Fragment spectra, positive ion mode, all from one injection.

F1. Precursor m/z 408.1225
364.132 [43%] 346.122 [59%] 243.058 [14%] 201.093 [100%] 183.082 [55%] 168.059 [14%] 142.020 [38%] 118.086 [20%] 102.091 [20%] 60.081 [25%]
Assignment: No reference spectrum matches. Tentative formulas, best first: C18H22N3O6S+ (score 0.55, explains 100%). If right, neutral C18H21N3O6S, [M+H]+. Assuming C18H22N3O6S+: fragments: 364.132 C17H22N3O4S+, 346.122 C17H20N3O3S+, 243.058 C13H11N2OS+, 168.059 C7H10N3S+, 118.086 C5H12NO2+, 102.091 C5H12NO+, 60.081 C3H10N+. Neutral losses: CO2 to 364.132. Observed at 59 s.

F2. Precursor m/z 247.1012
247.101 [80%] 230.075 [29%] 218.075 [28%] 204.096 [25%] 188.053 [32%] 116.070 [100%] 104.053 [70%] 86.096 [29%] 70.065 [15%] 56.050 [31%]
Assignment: Best ion formula, uncertain: C11H12N5O2+. What was isolated is the M+1 isotope of that ion. Observed at 39 s.

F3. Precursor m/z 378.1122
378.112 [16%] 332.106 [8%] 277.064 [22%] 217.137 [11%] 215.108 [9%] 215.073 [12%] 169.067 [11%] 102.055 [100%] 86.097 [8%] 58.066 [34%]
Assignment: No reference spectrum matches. Tentative formulas, best first: C17H20N3O5S+ (score 0.34, explains 84%). By mass alone: 102.055 C4H8NO2+, 86.097 C5H12N+, 58.066 C3H8N+. Observed at 62 s.

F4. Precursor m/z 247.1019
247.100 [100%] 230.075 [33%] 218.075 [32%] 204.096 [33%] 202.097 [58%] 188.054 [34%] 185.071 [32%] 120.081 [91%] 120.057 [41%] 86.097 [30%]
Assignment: Best ion formula, uncertain: C11H12N5O2+. What was isolated is the M+1 isotope of that ion. Observed at 64 s.

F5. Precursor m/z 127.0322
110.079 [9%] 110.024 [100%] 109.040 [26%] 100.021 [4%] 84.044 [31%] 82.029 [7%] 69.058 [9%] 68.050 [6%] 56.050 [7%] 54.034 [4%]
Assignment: Best ion formula, uncertain: C5H7N2S+. May be an in-source fragment. Observed at 42 s.

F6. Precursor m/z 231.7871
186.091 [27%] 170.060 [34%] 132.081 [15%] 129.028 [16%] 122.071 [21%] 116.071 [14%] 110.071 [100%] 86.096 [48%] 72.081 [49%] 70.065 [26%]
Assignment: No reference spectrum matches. No formula scored well. Observed at 67 s.

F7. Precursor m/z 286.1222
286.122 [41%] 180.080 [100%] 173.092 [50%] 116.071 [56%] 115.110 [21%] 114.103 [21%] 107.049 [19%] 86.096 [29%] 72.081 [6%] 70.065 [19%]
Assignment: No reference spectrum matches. Tentative formulas, best first: C12H20N3O3S+ (score 0.24, explains 100%). By mass alone: 173.092 C7H13N2O3+, 116.071 C5H10NO2+, 114.103 C5H12N3+, 107.049 C7H7O+, 86.096 C5H12N+, 72.081 C4H10N+, 70.065 C4H8N+. Observed at 56 s.

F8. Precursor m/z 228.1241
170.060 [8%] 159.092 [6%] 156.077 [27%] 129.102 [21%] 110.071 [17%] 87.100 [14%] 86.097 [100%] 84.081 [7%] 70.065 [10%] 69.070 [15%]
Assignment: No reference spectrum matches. Tentative formulas, best first: C12H14N5+ (score 0.60, explains 52%). If right, neutral C12H13N5, [M+H]+. Assuming C12H14N5+: main product ions: 159.092 C10H11N2+, 110.071 C5H8N3+, 84.081 C5H10N+, 70.065 C4H8N+, 69.070 C5H9+. Observed at 73 s.

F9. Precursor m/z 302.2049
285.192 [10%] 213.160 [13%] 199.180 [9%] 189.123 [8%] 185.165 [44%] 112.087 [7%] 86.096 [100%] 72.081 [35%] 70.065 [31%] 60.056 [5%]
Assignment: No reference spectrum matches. No formula scored well. By mass alone: 86.096 C5H12N+, 72.081 C4H10N+, 70.065 C4H8N+. Observed at 48 s.

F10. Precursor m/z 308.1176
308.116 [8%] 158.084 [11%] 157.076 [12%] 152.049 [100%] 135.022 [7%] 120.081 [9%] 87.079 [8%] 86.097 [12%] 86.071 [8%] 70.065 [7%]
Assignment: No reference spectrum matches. Tentative formulas, best first: C13H18N5O2S+ (score 0.51, explains 95%). If right, neutral C13H17N5O2S, [M+H]+. Assuming C13H18N5O2S+: fragments: 157.076 C10H9N2+, 120.081 C8H10N+, 86.097 C5H12N+, 86.071 C3H8N3+, 70.065 C4H8N+. Observed at 75 s.

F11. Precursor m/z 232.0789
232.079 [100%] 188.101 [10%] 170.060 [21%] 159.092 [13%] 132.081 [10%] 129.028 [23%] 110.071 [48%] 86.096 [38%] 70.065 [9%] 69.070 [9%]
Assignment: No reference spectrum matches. No formula scored well. By mass alone: 159.092 C10H11N2+, 132.081 C9H10N+, 110.071 C5H8N3+, 70.065 C4H8N+. Observed at 53 s.

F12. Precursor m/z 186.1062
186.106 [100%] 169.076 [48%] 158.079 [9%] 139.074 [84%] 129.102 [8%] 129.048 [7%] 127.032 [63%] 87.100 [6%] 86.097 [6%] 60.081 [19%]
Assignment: The ion is C8H16N3S+. May be an in-source fragment. Observed at 61 s.

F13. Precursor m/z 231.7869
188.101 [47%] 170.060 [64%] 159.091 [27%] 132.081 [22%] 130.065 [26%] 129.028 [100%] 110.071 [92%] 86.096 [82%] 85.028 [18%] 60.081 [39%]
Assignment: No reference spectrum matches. No formula scored well. Observed at 41 s.

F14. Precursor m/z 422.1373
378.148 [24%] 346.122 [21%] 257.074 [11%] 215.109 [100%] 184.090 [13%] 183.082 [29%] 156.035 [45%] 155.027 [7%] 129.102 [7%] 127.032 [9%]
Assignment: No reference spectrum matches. Tentative formulas, best first: C19H24N3O6S+ (score 0.63, explains 100%). If right, neutral C19H23N3O6S, [M+H]+. Assuming C19H24N3O6S+: peaks explained: 378.148 C18H24N3O4S+, 346.122 C17H20N3O3S+, 257.074 C14H13N2OS+, 184.090 C8H14N3S+, 155.027 C6H7N2OS+, 129.102 C6H13N2O+, 127.032 C5H7N2S+. Neutral losses: CO2 to 378.148. Observed at 49 s.

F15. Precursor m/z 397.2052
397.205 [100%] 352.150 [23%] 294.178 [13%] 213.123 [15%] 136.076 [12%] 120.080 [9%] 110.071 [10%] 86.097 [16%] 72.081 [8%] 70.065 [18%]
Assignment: C16H30N4NaO6+; most likely C16H30N4O6 as [M+Na]+. No structure assigned. Another ion of the same compound would help confirm this. Estimated probability 0.86. Observed at 76 s.
Peak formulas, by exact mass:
- m/z 397.205 C16H30N4NaO6+ precursor
- m/z 294.178 C13H25N3NaO3+
- m/z 213.123 C10H17N2O3+
- m/z 136.076 C8H10NO+
- m/z 120.080 C8H10N+
- m/z 110.071 C5H8N3+
- m/z 86.097 C5H12N+
- m/z 72.081 C4H10N+
- m/z 70.065 C4H8N+

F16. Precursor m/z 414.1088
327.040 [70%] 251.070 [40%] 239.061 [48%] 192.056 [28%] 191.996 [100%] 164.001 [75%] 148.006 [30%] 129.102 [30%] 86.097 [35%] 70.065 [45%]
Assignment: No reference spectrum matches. Tentative formulas, best first: C18H21N3NaO5S+ (score 0.13, explains 96%). By mass alone: 129.102 C6H13N2O+, 86.097 C5H12N+, 70.065 C4H8N+. Observed at 50 s.

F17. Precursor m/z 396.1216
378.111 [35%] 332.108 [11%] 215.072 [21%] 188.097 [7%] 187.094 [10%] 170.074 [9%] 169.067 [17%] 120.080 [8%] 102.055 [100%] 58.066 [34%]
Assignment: Best ion formula, uncertain: C17H22N3O6S+. Estimated probability 0.55. Observed at 47 s.
Peak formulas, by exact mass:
- m/z 378.111 C17H20N3O5S+ (loss of H2O)
- m/z 170.074 C7H12N3S+
- m/z 169.067 C7H11N3S+•
- m/z 120.080 C8H10N+
- m/z 102.055 C4H8NO2+
- m/z 58.066 C3H8N+

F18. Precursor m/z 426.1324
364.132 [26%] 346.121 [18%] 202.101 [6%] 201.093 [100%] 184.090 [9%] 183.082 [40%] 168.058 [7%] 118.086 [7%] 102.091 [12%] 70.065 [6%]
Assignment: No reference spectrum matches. Tentative formulas, best first: C18H24N3O7S+ (score 0.71, explains 97%). If right, neutral C18H23N3O7S, [M+H]+. Assuming C18H24N3O7S+: fragments: 364.132 C17H22N3O4S+, 346.121 C17H20N3O3S+, 202.101 C8H16N3OS+, 184.090 C8H14N3S+, 168.058 C7H10N3S+, 118.086 C5H12NO2+, 102.091 C5H12NO+, 70.065 C4H8N+. Observed at 45 s.

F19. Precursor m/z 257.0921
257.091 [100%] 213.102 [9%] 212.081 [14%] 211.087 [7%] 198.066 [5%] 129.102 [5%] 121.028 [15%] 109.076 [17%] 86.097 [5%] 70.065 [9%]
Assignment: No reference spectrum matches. No formula scored well. Neutral losses: CO2 to 213.102, CH2O2 to 211.087. By mass alone: 109.076 C6H9N2+, 70.065 C4H8N+. Observed at 68 s.

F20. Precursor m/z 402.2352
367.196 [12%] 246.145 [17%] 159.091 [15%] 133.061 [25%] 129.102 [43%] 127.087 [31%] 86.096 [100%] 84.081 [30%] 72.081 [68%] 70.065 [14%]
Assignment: C17H32N5O6+; most likely C17H31N5O6 as [M+H]+. No structure assigned. This scan alone may not settle the call. Estimated probability 0.72. Observed at 69 s.
Candidates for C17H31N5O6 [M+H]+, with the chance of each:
- CCC(C)C(N)C(=O)NCC(=O)NC(C(=O)NC(CC(N)=O)C(=O)O)C(C)C (in silico) (0.07)
- CC(C)CC(N)C(=O)NCC(=O)NC(C(=O)NC(CC(N)=O)C(=O)O)C(C)C (in silico) (0.05)
- other (0.88)
Peak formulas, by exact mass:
- m/z 246.145 C10H20N3O4+
- m/z 159.091 C10H11N2+
- m/z 133.061 C4H9N2O3+
- m/z 129.102 C6H13N2O+
- m/z 127.087 C6H11N2O+
- m/z 86.096 C5H12N+
- m/z 84.081 C5H10N+
- m/z 72.081 C4H10N+
- m/z 70.065 C4H8N+

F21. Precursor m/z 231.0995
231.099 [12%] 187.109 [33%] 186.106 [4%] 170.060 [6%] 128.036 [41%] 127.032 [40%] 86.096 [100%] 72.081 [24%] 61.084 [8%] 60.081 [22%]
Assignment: Best ion formula, uncertain: C9H16N3O2S+. What was isolated is the M+1 isotope of that ion. Estimated probability 0.76. Observed at 44 s.

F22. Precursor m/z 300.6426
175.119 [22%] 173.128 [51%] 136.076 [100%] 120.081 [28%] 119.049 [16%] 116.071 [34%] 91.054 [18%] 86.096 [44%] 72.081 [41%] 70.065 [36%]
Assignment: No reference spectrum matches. No formula scored well. By mass alone: 91.054 C7H7+, 86.096 C5H12N+, 72.081 C4H10N+, 70.065 C4H8N+. Observed at 74 s.

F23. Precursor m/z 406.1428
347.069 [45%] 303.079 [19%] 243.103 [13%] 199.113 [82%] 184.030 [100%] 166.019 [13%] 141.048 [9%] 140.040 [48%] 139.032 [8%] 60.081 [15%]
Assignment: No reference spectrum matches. Tentative formulas, best first: C19H24N3O5S+ (score 0.86, explains 100%). If right, neutral C19H23N3O5S, [M+H]+. Assuming C19H24N3O5S+: assigned ions: 347.069 C16H15N2O5S+, 303.079 C15H15N2O3S+, 141.048 C6H9N2S+, 139.032 C6H7N2S+, 60.081 C3H10N+. Neutral losses: C3H9N to 347.069. Observed at 44 s.

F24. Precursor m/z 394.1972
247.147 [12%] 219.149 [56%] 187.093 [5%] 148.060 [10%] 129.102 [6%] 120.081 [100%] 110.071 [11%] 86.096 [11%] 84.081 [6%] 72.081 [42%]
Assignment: C19H28N3O6+; most likely C19H27N3O6 as [M+H]+. No structure assigned. This scan alone may not settle the call. Estimated probability 0.86. Observed at 78 s.
Candidates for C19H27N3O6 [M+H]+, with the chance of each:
- Phe-Val-Glu, CC(C)C(NC(=O)C(N)Cc1ccccc1)C(=O)NC(CCC(=O)O)C(=O)O (0.19)
- Val-Phe-Glu, CC(C)C(N)C(=O)NC(Cc1ccccc1)C(=O)NC(CCC(=O)O)C(=O)O (0.04)
- other (0.77)
Peak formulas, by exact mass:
- m/z 219.149 C13H19N2O+
- m/z 148.060 C5H10NO4+
- m/z 129.102 C6H13N2O+
- m/z 120.081 C8H10N+
- m/z 110.071 C5H8N3+
- m/z 86.096 C5H12N+
- m/z 84.081 C5H10N+
- m/z 72.081 C4H10N+

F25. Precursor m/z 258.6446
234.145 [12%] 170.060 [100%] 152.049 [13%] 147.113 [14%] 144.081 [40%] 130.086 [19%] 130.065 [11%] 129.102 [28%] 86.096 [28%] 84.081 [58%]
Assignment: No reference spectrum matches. No formula scored well. Observed at 58 s.

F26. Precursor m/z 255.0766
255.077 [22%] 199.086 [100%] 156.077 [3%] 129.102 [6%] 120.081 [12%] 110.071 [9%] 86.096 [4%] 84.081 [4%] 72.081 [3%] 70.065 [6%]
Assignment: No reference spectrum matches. Tentative formulas, best first: C14H11N2O3+ (score 0.73, explains 71%). By mass alone: 70.065 C4H8N+. Observed at 73 s.

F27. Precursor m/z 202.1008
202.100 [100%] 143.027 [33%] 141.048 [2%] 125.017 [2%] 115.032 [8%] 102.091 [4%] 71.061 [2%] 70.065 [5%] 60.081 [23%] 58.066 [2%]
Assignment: Best ion formula, uncertain: C8H16N3OS+. Estimated probability 0.76. Observed at 43 s.
Peak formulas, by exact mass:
- m/z 202.100 C8H16N3OS+ precursor
- m/z 143.027 C5H7N2OS+ (loss of C3H9N)
- m/z 141.048 C6H9N2S+ (loss of C2H7NO)
- m/z 125.017 C5H5N2S+ (loss of C3H11NO)
- m/z 115.032 C4H7N2S+ (loss of C4H9NO)
- m/z 102.091 C5H12NO+
- m/z 71.061 C3H7N2+
- m/z 70.065 C4H8N+
- m/z 60.081 C3H10N+
- m/z 58.066 C3H8N+

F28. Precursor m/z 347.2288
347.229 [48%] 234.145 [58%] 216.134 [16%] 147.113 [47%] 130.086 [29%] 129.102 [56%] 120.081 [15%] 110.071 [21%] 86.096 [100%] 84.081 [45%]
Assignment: Tentatively isoleucylseryllysine, CCC(C)C(N)C(=O)NC(CO)C(=O)NC(CCCCN)C(=O)O or a related isomer (C15H30N4O5, [M+H]+). Likely class: Polypeptides. Estimated probability 0.52. Observed at 70 s.
Candidates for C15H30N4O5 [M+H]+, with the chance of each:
- isoleucylseryllysine, CCC(C)C(N)C(=O)NC(CO)C(=O)NC(CCCCN)C(=O)O (0.41)
- other (0.59)
Peak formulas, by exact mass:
- m/z 347.229 C15H31N4O5+ precursor
- m/z 234.145 C9H20N3O4+
- m/z 216.134 C9H18N3O3+
- m/z 147.113 C6H15N2O2+
- m/z 130.086 C6H12NO2+
- m/z 129.102 C6H13N2O+
- m/z 120.081 C8H10N+
- m/z 110.071 C5H8N3+
- m/z 86.096 C5H12N+
- m/z 84.081 C5H10N+

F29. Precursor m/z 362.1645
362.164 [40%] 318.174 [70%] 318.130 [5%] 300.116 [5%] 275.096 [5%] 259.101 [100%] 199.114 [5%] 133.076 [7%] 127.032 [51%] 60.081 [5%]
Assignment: Best ion formula, uncertain: C17H24N5O2S+. Estimated probability 0.51. Observed at 50 s.
Peak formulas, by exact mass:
- m/z 362.164 C17H24N5O2S+ precursor
- m/z 318.174 C16H24N5S+ (loss of CO2)
- m/z 300.116 C16H18N3OS+ (loss of CH6N2O)
- m/z 275.096 C13H15N4OS+ (loss of C4H9NO)
- m/z 259.101 C13H15N4S+
- m/z 133.076 C8H9N2+
- m/z 127.032 C5H7N2S+
- m/z 60.081 C3H10N+

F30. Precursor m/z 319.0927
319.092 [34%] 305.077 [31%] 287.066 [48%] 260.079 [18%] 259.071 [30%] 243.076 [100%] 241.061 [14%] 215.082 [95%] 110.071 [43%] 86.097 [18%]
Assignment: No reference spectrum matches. Tentative formulas, best first: C15H15N2O6+ (score 0.69, explains 83%). If right, neutral C15H14N2O6, [M+H]+. Assuming C15H15N2O6+: assigned ions: 305.077 C14H13N2O6+, 287.066 C14H11N2O5+, 259.071 C13H11N2O4+, 243.076 C13H11N2O3+, 241.061 C13H9N2O3+, 215.082 C12H11N2O2+. Neutral losses: CH4O to 287.066, C2H4O2 to 259.071. Observed at 56 s.

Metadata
Source given for the study: environmental samples
MS platform: Q Exactive
Preparation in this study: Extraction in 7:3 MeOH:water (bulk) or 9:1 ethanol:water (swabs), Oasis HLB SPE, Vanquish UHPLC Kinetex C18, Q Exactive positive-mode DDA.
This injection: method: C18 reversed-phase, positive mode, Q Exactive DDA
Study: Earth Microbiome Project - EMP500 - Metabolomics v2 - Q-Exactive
